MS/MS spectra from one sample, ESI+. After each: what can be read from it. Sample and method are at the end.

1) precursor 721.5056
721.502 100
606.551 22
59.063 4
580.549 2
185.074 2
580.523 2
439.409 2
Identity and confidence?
Tentative composition C44H70N2O4P+. This ion alone may not settle the call. RT 9.8 min.

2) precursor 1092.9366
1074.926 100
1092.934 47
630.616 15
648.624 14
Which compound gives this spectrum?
Likely formula C66H125NO10 ([M+H]+, ion C66H126NO10+). Confidence 0.99. RT 10.1 min.
Possible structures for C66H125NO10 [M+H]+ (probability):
  CCCCCCC=CCCCCCCCCCC(=O)OC1C(OCC(NC(=O)C(O)CCCCCCCCCCCCCCCCCCCCCC)C(O)C=CCCCCCCCCCCCCC)OC(CO)C(O)C1O 15%
  other 85%
Peaks:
  1092.934: C66H126NO10+ (precursor)
  1074.926: C66H124NO9+ loss of H2O
  648.624: C42H82NO3+
  630.616: C42H80NO2+

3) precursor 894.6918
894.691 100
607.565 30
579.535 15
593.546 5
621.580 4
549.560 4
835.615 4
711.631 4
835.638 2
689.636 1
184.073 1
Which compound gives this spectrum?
Likely the lipid PC 42:1 (C50H98NO8P, [M+Na]+). Confidence 0.73. RT 11.1 min.
Peaks:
  894.691: C50H98NNaO8P+ (precursor)
  835.615: C47H89NaO8P+ loss of C3H9N
  711.631: C47H83O4+
  549.560: C37H73O2+

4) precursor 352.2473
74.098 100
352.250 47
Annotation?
Composition C20H34NO4+; not identified further. A better scan would help confirm this. RT 10.8 min.

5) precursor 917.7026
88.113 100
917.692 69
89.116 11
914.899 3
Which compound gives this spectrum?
Tentative composition C57H98KO6+. This ion alone may not settle the call. RT 10.1 min.

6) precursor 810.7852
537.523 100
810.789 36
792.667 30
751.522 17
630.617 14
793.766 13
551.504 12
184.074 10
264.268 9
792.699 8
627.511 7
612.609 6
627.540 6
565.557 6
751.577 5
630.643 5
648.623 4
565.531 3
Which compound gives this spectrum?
Likely formula C51H100O5 ([M+NH4]+, ion C51H104NO5+). A better scan would help confirm this. Confidence 0.86. RT 11.0 min.
Peaks:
  810.789: C51H104NO5+ (precursor)
  793.766: C51H101O5+ loss of NH3
  565.557: C37H73O3+
  537.523: C35H69O3+
  264.268: C18H34N+

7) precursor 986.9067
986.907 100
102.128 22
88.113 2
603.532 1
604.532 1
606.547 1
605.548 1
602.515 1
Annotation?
Tentative composition C63H120NO6+. Confidence 0.83. RT 10.7 min.
Peaks:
  986.907: C63H120NO6+ (precursor)
  603.532: C39H71O4+

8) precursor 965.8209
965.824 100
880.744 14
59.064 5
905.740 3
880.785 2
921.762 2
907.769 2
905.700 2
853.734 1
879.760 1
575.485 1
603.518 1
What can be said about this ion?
Tentative composition C61H109N2O6+. This ion alone may not settle the call. RT 10.4 min.

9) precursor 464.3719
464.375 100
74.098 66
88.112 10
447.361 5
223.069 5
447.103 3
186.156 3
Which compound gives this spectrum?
Tentative composition C28H50NO4+. A better scan would help confirm this. RT 11.1 min.

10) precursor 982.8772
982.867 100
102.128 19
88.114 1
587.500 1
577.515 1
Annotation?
Tentative composition C63H116NO6+. Confidence 0.72. RT 10.3 min.

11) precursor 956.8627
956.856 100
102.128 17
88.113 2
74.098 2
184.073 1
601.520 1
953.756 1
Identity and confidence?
Tentative composition C61H114NO6+. A better scan would help confirm this. Confidence 0.79. RT 10.3 min.
Peaks:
  956.856: C61H114NO6+ (precursor)
  601.520: C39H69O4+

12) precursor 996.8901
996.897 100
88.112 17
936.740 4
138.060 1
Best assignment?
Tentative composition C64H118NO6+. A better scan would help confirm this. Confidence 0.82. RT 10.6 min.

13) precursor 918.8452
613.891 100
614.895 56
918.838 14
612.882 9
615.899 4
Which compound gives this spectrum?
Tentative composition C58H112NO6+. A better scan would help confirm this. Much of the strong signal is not assigned to this ion. RT 10.4 min.

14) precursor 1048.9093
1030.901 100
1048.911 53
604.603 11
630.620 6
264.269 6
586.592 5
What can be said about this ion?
Tentative composition C64H122NO9+. Likely class: Sphingolipids. Confidence 0.89. RT 9.9 min.
Peaks:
  1048.911: C64H122NO9+ (precursor)
  1030.901: C64H120NO8+ loss of H2O
  630.620: C42H80NO2+
  604.603: C40H78NO2+
  586.592: C40H76NO+
  264.269: C18H34N+

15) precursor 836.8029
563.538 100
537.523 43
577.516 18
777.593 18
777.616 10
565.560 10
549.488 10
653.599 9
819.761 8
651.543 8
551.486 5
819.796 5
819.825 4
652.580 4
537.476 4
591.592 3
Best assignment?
Tentative composition C53H106NO5+. RT 11.0 min.
Peaks:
  563.538: C37H71O3+
  537.523: C35H69O3+

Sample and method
Run details: run type: pooled QC
Title: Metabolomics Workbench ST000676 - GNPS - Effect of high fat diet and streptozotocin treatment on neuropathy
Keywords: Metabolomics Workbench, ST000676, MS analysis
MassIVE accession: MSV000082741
